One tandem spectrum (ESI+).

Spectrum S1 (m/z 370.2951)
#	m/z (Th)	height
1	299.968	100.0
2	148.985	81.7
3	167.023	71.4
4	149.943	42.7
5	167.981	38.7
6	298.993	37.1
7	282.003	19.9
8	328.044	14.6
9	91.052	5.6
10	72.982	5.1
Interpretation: Ion formula probably C21H40NO4+. Much of the strong signal is not assigned to this ion. Eluted at 3531 s.

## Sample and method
Species: Homo sapiens
MS platform: Orbitrap Eclipse
Preparation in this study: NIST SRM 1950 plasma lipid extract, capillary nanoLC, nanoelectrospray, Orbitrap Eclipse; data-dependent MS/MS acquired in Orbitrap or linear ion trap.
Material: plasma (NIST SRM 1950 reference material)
Method: MS/MS in quadrupole linear ion trap
Data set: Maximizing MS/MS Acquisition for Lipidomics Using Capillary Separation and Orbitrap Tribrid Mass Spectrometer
Tags: lipidomics, nanoLC, tribrid instrument
Repository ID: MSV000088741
